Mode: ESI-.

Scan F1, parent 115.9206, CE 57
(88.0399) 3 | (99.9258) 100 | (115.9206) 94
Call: Reads as inorganic or metal-containing ion. Retention time: 7.1 min.

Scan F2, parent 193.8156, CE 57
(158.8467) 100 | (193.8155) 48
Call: Reads as inorganic or metal-containing ion. A better scan would help confirm this. Retention time: 7.1 min.

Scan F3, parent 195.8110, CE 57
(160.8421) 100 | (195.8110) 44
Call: Reads as inorganic or metal-containing ion. Retention time: 7.2 min.

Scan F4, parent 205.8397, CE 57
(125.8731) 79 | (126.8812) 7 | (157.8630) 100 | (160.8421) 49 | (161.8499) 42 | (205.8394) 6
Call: Reads as inorganic or metal-containing ion. Retention time: 7.2 min.

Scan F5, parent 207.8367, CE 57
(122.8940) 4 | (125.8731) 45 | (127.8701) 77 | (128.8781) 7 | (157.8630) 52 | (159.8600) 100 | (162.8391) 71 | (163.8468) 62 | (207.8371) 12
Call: Reads as inorganic or metal-containing ion. Retention time: 7.2 min.

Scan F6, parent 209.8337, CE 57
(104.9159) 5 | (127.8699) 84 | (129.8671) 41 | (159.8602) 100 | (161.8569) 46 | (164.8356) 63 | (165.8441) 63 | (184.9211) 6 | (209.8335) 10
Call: Reads as inorganic or metal-containing ion. Retention time: 7.2 min.

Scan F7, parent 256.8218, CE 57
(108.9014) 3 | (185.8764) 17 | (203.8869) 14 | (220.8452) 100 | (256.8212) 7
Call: Reads as inorganic or metal-containing ion. Retention time: 7.2 min.

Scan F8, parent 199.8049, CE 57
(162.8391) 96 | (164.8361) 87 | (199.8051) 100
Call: Reads as inorganic or metal-containing ion. A better scan would help confirm this. Retention time: 7.2 min.

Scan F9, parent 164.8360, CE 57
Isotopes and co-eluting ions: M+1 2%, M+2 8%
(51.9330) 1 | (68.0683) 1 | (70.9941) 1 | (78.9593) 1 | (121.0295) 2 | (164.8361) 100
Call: Reads as inorganic or metal-containing ion. A better scan would help confirm this. Retention time: 7.2 min.

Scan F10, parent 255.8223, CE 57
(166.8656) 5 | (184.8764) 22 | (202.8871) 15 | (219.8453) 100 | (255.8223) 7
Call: Reads as inorganic or metal-containing ion. Retention time: 7.2 min.

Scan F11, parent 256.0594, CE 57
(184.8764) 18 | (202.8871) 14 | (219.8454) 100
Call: Reads as inorganic or metal-containing ion. The spectrum may be mixed. Retention time: 7.2 min.

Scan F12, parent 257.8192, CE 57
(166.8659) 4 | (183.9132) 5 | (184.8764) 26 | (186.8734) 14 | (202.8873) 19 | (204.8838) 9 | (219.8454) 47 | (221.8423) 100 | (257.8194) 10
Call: Reads as inorganic or metal-containing ion. Retention time: 7.2 min.

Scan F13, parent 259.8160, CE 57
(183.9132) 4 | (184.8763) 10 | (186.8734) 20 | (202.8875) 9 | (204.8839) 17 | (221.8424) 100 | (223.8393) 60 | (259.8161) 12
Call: Reads as inorganic or metal-containing ion. Retention time: 7.2 min.

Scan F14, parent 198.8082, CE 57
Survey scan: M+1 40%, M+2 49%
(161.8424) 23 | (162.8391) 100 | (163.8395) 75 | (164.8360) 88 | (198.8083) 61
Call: Reads as inorganic or metal-containing ion. Retention time: 7.2 min.

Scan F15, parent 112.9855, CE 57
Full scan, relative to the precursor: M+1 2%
(68.9957) 100 CF3- (loss of CO2) | (112.9858) 3 C2F3O2- precursor
Call: Ion C2F3O2-, likely [M-H]- of C2HF3O2; structure open. Likely class: Carboxylic acids and derivatives. A better scan would help confirm this. Retention time: 7.2 min.
Chance of each structure for C2HF3O2 [M-H]-: Trifluoroacetic acid, O=C(O)C(F)(F)F (0.49); 2,2-difluoro-2-hydroxyacetyl fluoride, O=C(F)C(O)(F)F (0.09); difluoromethyl carbonofluoridate, O=C(F)OC(F)F (0.03); not listed (0.39)

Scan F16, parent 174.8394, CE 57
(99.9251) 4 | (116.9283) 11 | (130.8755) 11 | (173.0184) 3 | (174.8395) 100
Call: Reads as inorganic or metal-containing ion. Retention time: 7.2 min.

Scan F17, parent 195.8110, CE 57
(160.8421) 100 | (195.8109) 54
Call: Reads as inorganic or metal-containing ion. Retention time: 7.2 min.

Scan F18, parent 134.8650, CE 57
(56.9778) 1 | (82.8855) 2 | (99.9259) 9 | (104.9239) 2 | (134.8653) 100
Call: Reads as inorganic or metal-containing ion. Retention time: 7.2 min.

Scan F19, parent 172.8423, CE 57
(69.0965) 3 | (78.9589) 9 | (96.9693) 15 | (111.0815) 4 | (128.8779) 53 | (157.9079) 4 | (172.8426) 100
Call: Reads as inorganic or metal-containing ion. Retention time: 7.2 min.

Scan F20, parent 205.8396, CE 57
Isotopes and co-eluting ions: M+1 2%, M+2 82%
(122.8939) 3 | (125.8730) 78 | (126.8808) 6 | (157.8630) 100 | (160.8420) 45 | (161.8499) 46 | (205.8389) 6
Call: Reads as inorganic or metal-containing ion. Retention time: 7.2 min.

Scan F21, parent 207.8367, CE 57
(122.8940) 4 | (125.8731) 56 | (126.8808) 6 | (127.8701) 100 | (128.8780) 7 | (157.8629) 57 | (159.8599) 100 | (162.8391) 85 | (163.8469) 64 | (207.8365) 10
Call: Reads as inorganic or metal-containing ion. Retention time: 7.2 min.

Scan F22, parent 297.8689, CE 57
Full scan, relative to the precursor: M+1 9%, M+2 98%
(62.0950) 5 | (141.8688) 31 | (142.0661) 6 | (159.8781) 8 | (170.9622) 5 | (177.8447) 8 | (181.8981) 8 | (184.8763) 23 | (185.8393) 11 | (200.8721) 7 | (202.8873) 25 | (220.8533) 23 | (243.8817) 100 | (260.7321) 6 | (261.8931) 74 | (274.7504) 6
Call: Reads as inorganic or metal-containing ion. Retention time: 7.2 min.

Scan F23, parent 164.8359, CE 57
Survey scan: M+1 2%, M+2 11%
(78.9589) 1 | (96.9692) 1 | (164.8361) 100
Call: Reads as inorganic or metal-containing ion. Retention time: 7.2 min.

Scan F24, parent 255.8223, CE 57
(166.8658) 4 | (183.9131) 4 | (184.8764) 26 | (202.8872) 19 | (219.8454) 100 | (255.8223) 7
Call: Reads as inorganic or metal-containing ion. Retention time: 7.3 min.

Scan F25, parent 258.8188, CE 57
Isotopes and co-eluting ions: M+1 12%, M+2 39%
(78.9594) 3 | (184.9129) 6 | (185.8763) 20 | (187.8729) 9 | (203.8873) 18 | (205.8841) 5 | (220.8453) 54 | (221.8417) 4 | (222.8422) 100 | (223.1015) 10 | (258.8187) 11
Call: Reads as inorganic or metal-containing ion. Retention time: 7.3 min.

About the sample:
Organism or sample type: Homo sapiens; Rickettsia parkeri
Mass spectrometer: Thermo Q Exactive HF hybrid Orbitrap
Strain: A549
Time: 4 days
Treatment: Rickettsia parkeri infection
Material: A549 cells
Sample: genotype: Rickettsia parkeri & human
Title: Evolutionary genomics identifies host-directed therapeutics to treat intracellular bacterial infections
